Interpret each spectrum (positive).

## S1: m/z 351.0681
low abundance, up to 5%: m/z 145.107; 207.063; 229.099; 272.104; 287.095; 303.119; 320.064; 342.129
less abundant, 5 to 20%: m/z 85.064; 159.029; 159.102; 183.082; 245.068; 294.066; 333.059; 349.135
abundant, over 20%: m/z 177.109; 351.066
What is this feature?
Tentative composition C14H16NaO9+. This ion alone may not settle the call. RT 1.9 min.

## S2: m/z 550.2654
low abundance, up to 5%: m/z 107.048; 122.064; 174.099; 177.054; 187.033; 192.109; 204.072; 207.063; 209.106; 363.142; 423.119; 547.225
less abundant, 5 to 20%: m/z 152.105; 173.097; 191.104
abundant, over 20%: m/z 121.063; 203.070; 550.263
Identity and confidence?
Tentative composition C28H40NO10+. This ion alone may not settle the call. Estimated probability 0.53. RT 2.2 min.
Fragment ions: m/z 107.048 C7H7O+; m/z 121.063 C8H9O+; m/z 152.105 C9H14NO+; m/z 177.054 C10H9O3+; m/z 191.104 C12H15O2+; m/z 203.070 C12H11O3+; m/z 207.063 C11H11O4+; m/z 363.142 C19H23O7+ (loss of C9H17NO3); m/z 550.263 precursor

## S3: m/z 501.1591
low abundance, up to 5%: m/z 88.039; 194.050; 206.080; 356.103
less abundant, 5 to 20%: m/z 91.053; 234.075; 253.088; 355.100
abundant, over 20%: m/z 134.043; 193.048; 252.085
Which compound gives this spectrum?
The ion is C22H29O13+. A better scan would help confirm this. RT 1.8 min.

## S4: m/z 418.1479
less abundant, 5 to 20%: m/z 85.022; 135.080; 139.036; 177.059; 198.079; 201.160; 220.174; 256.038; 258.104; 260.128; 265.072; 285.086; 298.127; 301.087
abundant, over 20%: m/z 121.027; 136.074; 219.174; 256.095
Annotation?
Precursor loses C6H10O5 to 256.095. Small ions: 135.080 C9H11O+. No confident formula. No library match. RT 1.9 min.

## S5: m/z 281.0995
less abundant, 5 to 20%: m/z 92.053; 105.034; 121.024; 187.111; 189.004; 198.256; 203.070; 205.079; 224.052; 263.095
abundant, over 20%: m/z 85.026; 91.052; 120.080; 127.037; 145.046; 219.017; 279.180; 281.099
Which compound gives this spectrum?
Small ions: 120.080 C8H10N+. Often a marker: 120.080 (phenylalanine immonium); isomers are possible. No confident formula. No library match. RT 2.2 min.

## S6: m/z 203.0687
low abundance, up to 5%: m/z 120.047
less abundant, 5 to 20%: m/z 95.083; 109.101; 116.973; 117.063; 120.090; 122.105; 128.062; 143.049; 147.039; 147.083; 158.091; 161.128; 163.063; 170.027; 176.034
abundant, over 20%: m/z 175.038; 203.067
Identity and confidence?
Tentative composition C12H11O3+. A better scan would help confirm this. RT 2.3 min.

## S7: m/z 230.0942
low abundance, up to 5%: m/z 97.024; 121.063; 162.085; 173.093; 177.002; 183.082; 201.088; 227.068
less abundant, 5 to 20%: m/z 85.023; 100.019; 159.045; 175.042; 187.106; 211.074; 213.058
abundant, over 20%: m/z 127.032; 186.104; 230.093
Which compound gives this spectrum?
Precursor loses CO2 to 186.104. No confident formula. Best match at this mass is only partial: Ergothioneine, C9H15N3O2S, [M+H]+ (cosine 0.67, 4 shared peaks). RT 2.2 min.

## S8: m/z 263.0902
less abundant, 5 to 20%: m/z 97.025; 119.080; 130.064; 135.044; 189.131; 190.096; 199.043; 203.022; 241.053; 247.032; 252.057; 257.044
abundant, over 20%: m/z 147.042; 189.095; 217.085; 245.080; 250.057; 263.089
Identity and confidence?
Tentative composition C14H15O5+. RT 2.1 min.

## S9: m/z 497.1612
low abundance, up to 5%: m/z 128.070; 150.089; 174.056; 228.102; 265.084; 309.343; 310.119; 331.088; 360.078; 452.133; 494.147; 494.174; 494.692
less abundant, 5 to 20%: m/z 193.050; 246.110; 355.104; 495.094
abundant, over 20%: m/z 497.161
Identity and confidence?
Precursor loses CH3NO to 452.133. No confident formula. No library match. RT 2.1 min.

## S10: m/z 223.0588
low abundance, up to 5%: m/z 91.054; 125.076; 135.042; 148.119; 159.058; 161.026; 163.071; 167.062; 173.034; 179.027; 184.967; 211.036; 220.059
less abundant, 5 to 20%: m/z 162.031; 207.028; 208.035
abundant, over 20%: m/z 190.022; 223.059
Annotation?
Likely formula C11H10O5 ([M+H]+, ion C11H11O5+). RT 1.8 min.

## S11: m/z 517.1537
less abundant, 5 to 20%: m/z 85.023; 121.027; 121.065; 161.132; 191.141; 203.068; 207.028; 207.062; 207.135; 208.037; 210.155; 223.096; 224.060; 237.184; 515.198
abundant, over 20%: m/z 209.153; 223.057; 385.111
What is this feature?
Tentative composition C22H29O14+. Estimated probability 0.63. RT 2.2 min.
Fragment ions: m/z 121.027 C7H5O2+; m/z 121.065 C8H9O+; m/z 161.132 C12H17+; m/z 191.141 C13H19O+; m/z 203.068 C12H11O3+; m/z 207.028 C10H7O5+; m/z 207.062 C11H11O4+; m/z 207.135 C13H19O2+; m/z 209.153 C13H21O2+; m/z 223.057 C11H11O5+; m/z 223.096 C12H15O4+; m/z 237.184 C15H25O2+; m/z 385.111 C17H21O10+ (loss of C5H8O4)

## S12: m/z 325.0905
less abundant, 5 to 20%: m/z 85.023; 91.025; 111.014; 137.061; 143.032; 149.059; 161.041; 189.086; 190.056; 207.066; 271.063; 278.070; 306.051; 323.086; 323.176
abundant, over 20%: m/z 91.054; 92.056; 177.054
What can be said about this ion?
Precursor loses C6H8O6 to 149.059. Small ions: 91.054 C7H7+. Often a marker: 91.054 (benzyl or tropylium); isomers are possible. No confident formula. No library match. RT 2.0 min.

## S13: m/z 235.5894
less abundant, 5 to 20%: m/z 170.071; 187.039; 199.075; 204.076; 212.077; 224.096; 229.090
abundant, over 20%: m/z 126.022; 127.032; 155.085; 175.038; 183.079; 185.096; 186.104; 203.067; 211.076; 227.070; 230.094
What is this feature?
No confident formula. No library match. RT 2.3 min.

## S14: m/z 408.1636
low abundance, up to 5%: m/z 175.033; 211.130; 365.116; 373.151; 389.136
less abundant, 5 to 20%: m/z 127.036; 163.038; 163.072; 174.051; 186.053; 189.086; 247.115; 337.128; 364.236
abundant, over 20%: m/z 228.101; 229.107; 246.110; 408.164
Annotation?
Tentative composition C20H26NO8+. A better scan would help confirm this. Estimated probability 0.77. RT 2.0 min.
Fragment ions: m/z 163.038 C9H7O3+; m/z 186.053 C11H8NO2+; m/z 211.130 C12H19O3+ (loss of C8H7NO5); m/z 228.101 C14H14NO2+ (loss of C6H12O6); m/z 246.110 C14H16NO3+ (loss of C6H10O5); m/z 408.164 precursor

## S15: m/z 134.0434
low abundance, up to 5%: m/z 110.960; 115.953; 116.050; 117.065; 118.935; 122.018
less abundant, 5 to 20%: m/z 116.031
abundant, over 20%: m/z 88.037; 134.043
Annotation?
Tentative composition C4H8NO4+. A better scan would help confirm this. RT 1.8 min.

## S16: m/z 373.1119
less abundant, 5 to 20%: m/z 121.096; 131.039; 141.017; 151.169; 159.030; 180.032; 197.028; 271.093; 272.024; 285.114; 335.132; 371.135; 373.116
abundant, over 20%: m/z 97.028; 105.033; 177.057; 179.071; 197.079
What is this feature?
The ion is C16H21O10+. A better scan would help confirm this. RT 2.0 min.

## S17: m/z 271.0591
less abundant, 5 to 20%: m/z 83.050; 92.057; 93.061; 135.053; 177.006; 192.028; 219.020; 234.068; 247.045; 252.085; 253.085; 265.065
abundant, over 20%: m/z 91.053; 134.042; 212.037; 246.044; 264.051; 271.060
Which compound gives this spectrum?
Small ions: 91.053 C7H7+, 83.050 C5H7O+. Often a marker: 91.053 (benzyl or tropylium); isomers are possible. No confident formula. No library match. RT 1.8 min.

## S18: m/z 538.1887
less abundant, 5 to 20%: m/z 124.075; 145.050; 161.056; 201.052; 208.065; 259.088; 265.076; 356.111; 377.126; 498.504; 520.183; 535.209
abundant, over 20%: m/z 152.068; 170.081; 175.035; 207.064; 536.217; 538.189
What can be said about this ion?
Likely formula C25H31NO12 ([M+H]+, ion C25H32NO12+). A better scan would help confirm this. Estimated probability 0.91. RT 2.2 min.
Candidates for C25H31NO12 [M+H]+, with the chance of each: COc1cc(C=CC(=O)OCC2OC(OCc3cnc(C)c(O)c3CO)C(O)C(O)C2O)cc(OC)c1O (in silico): 16%; other: 84%
Fragment ions: m/z 124.075 C7H10NO+; m/z 152.068 C8H10NO2+; m/z 170.081 C8H12NO3+; m/z 201.052 C12H9O3+; m/z 207.064 C11H11O4+; m/z 356.111 C19H18NO6+ (loss of C6H14O6); m/z 538.189 precursor

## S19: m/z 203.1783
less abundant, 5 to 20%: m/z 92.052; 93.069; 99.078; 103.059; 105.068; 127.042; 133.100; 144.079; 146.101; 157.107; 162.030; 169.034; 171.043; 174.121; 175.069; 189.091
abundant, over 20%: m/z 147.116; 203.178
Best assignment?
Tentative composition C15H23+. RT 2.0 min.

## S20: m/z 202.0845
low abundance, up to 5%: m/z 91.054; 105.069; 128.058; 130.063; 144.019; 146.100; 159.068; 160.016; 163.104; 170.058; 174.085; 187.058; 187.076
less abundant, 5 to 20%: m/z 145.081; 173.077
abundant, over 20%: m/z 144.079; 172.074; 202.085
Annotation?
Tentative composition C12H12NO2+. A better scan would help confirm this. Estimated probability 0.70. RT 1.9 min.
Fragment ions: m/z 91.054 C7H7+ (loss of C5H5NO2); m/z 105.069 C8H9+ (loss of C4H3NO2); m/z 130.063 C9H8N+ (loss of C3H4O2); m/z 144.079 C10H10N+ (loss of C2H2O2); m/z 172.074 C11H10NO+ (loss of CH2O); m/z 202.085 precursor

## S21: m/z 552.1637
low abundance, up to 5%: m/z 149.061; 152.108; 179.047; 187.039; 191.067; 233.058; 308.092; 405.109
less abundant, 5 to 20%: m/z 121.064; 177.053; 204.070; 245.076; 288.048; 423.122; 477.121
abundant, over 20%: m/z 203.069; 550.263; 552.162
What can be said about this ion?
Likely formula C24H29N3O10S ([M+H]+, ion C24H30N3O10S+). A better scan would help confirm this. Estimated probability 0.78. RT 2.2 min.
Candidates for C24H29N3O10S [M+H]+, with the chance of each: CC1(C)Oc2ccc3ccc(=O)oc3c2C(SCC(NC(=O)CCC(N)C(=O)O)C(=O)NCC(=O)O)C1O (in silico): 12%; other: 88%
Fragment ions: m/z 121.064 C8H9O+; m/z 177.053 C10H9O3+; m/z 203.069 C12H11O3+; m/z 423.122 C20H23O10+ (loss of C4H7N3S); m/z 477.121 C23H25O9S+ (loss of CH5N3O); m/z 552.162 precursor

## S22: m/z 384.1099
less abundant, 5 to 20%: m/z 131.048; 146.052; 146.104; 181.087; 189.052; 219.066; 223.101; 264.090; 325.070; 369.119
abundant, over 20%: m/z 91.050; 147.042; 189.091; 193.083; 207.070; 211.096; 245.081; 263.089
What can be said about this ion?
Tentative composition C17H22NO7S+. This ion alone may not settle the call. Estimated probability 0.72. RT 2.1 min.
Fragment ions: m/z 131.048 C9H7O+; m/z 147.042 C9H7O2+; m/z 181.087 C7H17O3S+; m/z 189.052 C11H9O3+ (loss of C6H13NO4S); m/z 189.091 C9H17O2S+ (loss of C8H5NO5); m/z 193.083 C11H13O3+ (loss of C6H9NO4S); m/z 211.096 C11H15O4+ (loss of C6H7NO3S); m/z 219.066 C9H15O4S+ (loss of C8H7NO3); m/z 245.081 C11H17O4S+ (loss of C6H5NO3); m/z 263.089 C14H15O5+ (loss of C3H7NO2S); m/z 325.070 C15H17O6S+ (loss of C2H5NO)

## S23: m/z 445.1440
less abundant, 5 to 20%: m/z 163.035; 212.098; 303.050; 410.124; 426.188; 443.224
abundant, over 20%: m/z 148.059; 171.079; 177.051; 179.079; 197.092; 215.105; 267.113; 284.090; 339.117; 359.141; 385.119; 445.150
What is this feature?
Precursor loses C2H4O2 to 385.119, C3H2O3 to 359.141. No confident formula. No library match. RT 1.7 min.

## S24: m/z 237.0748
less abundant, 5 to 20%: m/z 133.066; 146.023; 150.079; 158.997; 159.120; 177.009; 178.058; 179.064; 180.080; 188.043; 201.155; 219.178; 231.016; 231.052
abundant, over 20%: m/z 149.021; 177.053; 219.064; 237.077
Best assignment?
Tentative composition C12H13O5+. Estimated probability 0.87. RT 2.0 min.
Fragment ions: m/z 149.021 C8H5O3+ (loss of C4H8O2); m/z 177.053 C10H9O3+ (loss of C2H4O2); m/z 219.064 C12H11O4+ (loss of H2O)

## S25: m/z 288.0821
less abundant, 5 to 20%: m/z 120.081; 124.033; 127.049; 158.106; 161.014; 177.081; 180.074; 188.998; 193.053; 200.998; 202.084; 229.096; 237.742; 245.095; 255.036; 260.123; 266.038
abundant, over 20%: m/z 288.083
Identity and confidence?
Tentative composition C13H15NNaO5+. This ion alone may not settle the call. RT 2.0 min.

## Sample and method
Sample origin: Citrus sinensis
Mass spectrometer: maXis 4G
Study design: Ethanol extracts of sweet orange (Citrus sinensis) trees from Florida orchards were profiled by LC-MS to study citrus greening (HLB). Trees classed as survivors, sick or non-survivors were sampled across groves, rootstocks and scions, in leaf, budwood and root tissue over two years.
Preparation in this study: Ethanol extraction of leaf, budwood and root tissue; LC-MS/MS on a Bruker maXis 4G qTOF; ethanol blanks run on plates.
Sample: disease rating: 2.5; material: Roots; strain: Parson Brown scion; genotype: rootstock Sour Orange; extract: ethanol; setting: orchard grove; health: Survivor
Study: UCR citrus survivor study orchard samples 2016 2017
